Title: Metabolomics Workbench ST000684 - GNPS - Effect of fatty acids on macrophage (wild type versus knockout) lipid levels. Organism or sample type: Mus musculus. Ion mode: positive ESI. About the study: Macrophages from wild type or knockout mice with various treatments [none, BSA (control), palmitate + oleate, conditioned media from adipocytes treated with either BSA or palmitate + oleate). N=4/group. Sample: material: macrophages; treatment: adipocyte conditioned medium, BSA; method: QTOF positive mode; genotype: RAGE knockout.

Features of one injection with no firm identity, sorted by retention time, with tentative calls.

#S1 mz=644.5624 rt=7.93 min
644.5602[1.000] [C41H74NO4+ precursor]|627.5361[0.391] [C41H71O4+ (NH3 lost)]|609.5255[0.145] [C41H69O3+ (H2O + NH3 lost)]|389.3038[0.015]|387.2899[0.163] [C25H39O3+]|385.2747[0.114]|329.2483[0.024] [C22H33O2+]|311.2380[0.123] [C22H31O+]|299.2926[0.013]|293.2257[0.061] [C22H29+]|269.2233[0.024]|227.1778[0.017]
Interpretation: Ion formula probably C41H74NO4+.

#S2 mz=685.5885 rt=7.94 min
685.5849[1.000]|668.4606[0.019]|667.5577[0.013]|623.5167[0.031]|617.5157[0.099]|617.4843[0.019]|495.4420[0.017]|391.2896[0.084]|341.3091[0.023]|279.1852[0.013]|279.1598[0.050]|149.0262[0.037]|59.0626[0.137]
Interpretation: Ion formula probably C43H77N2O4+. This ion alone may not settle the call.

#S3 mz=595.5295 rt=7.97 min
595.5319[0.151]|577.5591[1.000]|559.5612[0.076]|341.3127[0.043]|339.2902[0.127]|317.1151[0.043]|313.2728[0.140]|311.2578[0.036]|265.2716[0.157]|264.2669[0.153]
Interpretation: Composition C37H71O5+; not identified further. Much of the strong signal is not assigned to this ion.

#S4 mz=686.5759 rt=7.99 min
686.5723[0.942] [C43H76NO5+ precursor]|669.5439[0.070] [C43H73O5+ (NH3 lost)]|651.5443[0.102]|408.3065[0.039]|391.2850[1.000] [C24H39O4+]|385.2753[0.070] [C25H37O3+]|341.3033[0.389] [C21H41O3+]|311.2408[0.041]|279.1580[0.338] [C16H23O4+]|261.1491[0.038]|205.0866[0.077] [C12H13O3+]|167.0348[0.060] [C8H7O4+]|149.0225[0.256] [C8H5O3+]
Interpretation: Ion C43H76NO5+, likely [M+NH4]+ of C43H72O5; structure open.

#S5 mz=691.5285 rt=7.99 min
691.5253[0.683] [C43H72NaO5+ precursor]|413.2666[1.000]|301.1411[0.338] [C16H22NaO4+]
Interpretation: Ion formula probably C43H72NaO5+.

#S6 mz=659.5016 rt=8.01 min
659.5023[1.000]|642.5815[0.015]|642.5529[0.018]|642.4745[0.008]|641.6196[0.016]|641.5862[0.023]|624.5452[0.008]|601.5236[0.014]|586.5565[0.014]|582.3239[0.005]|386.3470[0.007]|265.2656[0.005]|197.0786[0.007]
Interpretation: Composition C39H72KO5+; not identified further. This ion alone may not settle the call.

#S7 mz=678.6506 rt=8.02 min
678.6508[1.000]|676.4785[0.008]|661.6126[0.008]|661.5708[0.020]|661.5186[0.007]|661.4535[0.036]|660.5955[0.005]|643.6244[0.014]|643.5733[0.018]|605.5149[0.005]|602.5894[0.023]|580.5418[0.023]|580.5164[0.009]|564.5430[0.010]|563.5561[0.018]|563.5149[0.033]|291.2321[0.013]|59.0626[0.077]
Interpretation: Likely inorganic or metal-containing ion.

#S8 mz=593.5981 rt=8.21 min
593.5990[1.000] [C38H77N2O2+ precursor]|575.5497[0.039]|327.3371[0.115] [C20H43N2O+]|325.2763[0.014]|310.3102[0.305] [C20H40NO+]|309.3259[0.102] [C20H41N2+]
Interpretation: Likely CCCCCCCCCCCCCCCCCC(=O)NCCNC(=O)CCCCCCCCCCCCCCCCC or a close isomer (C38H76N2O2, [M+H]+).
Chance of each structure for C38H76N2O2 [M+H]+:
- CCCCCCCCCCCCCCCCCC(=O)NCCNC(=O)CCCCCCCCCCCCCCCCC (74%)
- not listed (26%)

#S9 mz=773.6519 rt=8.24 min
773.6536[1.000] [C44H90N2O6P+ precursor]|755.6479[0.118]|712.6018[0.032] [C42H83NO5P+ (C2H7NO lost)]|632.6354[0.741] [C42H82NO2+]|614.6255[0.193] [C42H80NO+]|392.3884[0.025]|264.2688[0.039] [C18H34N+]
Interpretation: Tentatively the lipid PE-Cer 42:1;O2 (C44H89N2O6P, [M+H]+).

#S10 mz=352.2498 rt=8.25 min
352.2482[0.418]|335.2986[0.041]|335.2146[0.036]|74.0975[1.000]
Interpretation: Composition C20H34NO4+; not identified further. A better scan would help confirm this.

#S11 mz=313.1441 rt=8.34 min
313.1458[0.434] [C19H21O4+ precursor]|257.2479[0.057]|239.0695[0.045] [C15H11O3+ (C4H10O lost)]|205.0866[0.260] [C12H13O3+]|149.0223[1.000] [C8H5O3+]|121.0297[0.031]|91.0544[0.687] [C7H7+]|71.0864[0.041] [C5H11+]
Interpretation: Likely Benzyl butyl phthalate, CCCCOC(=O)c1ccccc1C(=O)OCc1ccccc1 or a close isomer (C19H20O4, [M+H]+). A better scan would help confirm this.
Chance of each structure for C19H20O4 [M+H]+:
- Benzyl butyl phthalate, CCCCOC(=O)c1ccccc1C(=O)OCc1ccccc1 (87%)
- not listed (13%)

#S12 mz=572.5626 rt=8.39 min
572.5617[0.081] [C35H74NO4+ precursor]|555.5356[0.417] [C35H71O4+ (NH3 lost)]|537.5228[1.000] [C35H69O3+ (H2O + NH3 lost)]|313.2705[0.601]
Interpretation: Ion formula probably C35H74NO4+.

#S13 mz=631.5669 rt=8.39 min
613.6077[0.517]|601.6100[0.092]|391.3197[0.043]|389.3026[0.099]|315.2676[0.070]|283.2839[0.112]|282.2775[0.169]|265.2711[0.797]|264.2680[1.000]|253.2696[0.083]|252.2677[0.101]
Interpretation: Composition C41H75O4+; not identified further. This ion alone may not settle the call.

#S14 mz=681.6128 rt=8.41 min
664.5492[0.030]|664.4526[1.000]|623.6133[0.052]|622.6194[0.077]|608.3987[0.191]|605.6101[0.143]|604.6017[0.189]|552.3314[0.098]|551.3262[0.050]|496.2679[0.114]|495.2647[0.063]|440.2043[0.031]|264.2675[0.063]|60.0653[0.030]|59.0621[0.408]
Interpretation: Ion formula probably C41H81N2O5+. This ion alone may not settle the call.

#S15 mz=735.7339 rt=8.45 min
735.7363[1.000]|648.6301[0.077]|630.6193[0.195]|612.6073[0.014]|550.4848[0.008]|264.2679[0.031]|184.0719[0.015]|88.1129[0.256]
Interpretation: Low-mass fragments fit 88.1129 C5H14N+. Formula candidates: C47H95N2O3+ (53% of fragment height). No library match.

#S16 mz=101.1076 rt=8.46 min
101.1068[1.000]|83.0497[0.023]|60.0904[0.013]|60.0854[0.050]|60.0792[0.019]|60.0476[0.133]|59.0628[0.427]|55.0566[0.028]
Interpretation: Composition C5H13N2+; not identified further. A better scan would help confirm this.

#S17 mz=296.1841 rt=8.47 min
279.1590[0.185] [C16H23O4+ (NH3 lost)]|205.0854[0.175]|149.0232[1.000] [C8H5O3+]|121.0277[0.033]
Interpretation: Likely Dibutyl phthalate, CCCCOC(=O)c1ccccc1C(=O)OCCCC or a close isomer (C16H22O4, [M+NH4]+). Likely class: Benzene and substituted derivatives.
Chance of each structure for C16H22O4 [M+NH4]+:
- Dibutyl phthalate, CCCCOC(=O)c1ccccc1C(=O)OCCCC (45%)
- Diisobutyl phthalate, CC(C)COC(=O)c1ccccc1C(=O)OCC(C)C (3%)
- not listed (52%)

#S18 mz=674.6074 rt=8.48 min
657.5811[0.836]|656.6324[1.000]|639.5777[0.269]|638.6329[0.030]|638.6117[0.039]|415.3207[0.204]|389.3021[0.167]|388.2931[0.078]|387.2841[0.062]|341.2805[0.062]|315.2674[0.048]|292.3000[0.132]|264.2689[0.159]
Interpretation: Composition C43H80NO4+; not identified further.

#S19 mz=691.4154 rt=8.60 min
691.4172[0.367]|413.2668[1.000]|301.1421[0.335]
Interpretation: Ion formula probably C40H60NaO8+. A better scan would help confirm this.
Chance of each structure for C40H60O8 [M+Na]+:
- CCC(C)C(=O)c1c(O)c(CC=C(C)C)c(O)c(C(CCCCC(C)C)c2c(O)c(CC=C(C)C)c(O)c(C(O)C(C)CC)c2O)c1O (in silico) (10%)
- not listed (90%)

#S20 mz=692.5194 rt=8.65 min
692.5239[0.272] [C37H75NO8P+ precursor]|675.5928[0.094]|675.4958[0.043] [C37H72O8P+ (NH3 lost)]|657.5809[0.100]|577.5192[1.000]|414.2705[0.739]|413.2655[0.498] [C19H42O7P+]|391.3222[0.071]|341.3053[0.070] [C21H41O3+]|302.1456[0.159]|301.1410[0.215] [C11H26O7P+]
Interpretation: Ion formula probably C37H75NO8P+. Likely class: Glycerophospholipids.

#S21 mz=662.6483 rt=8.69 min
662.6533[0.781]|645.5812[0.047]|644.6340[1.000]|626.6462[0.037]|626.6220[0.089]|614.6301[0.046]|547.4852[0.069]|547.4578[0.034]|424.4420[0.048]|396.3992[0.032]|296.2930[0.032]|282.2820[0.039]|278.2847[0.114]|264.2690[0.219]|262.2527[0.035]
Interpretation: Formula candidates: C43H84NO3+ (49% of fragment height). The first would be C43H83NO3 as [M+H]+. If C43H84NO3+: fragments: 644.6340 C43H82NO2+, 626.6220 C43H80NO+, 278.2847 C19H36N+, 264.2690 C18H34N+. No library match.

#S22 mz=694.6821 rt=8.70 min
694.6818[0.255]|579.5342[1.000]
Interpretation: Likely inorganic or metal-containing ion.

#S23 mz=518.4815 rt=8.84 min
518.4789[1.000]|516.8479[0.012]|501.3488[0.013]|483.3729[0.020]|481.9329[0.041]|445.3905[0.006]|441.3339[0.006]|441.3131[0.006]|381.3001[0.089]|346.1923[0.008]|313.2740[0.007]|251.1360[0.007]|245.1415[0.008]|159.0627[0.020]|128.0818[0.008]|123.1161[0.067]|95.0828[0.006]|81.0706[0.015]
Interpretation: Low-mass fragments fit 123.1161 C9H15+, 81.0706 C6H9+. Formula: undetermined. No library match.

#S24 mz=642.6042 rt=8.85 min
642.6033[0.154] [C39H80NO5+ precursor]|607.5673[1.000] [C39H75O4+ (H2O + NH3 lost)]|341.3059[0.170] [C21H41O3+]
Interpretation: Ion formula probably C39H80NO5+.

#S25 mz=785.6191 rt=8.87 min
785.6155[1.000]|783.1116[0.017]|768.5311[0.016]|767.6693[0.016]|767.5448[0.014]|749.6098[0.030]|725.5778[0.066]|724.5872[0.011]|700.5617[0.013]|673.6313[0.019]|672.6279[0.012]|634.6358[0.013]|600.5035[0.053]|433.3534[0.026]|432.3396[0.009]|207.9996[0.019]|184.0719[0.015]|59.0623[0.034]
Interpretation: Ion formula probably C44H86N2O7P+.
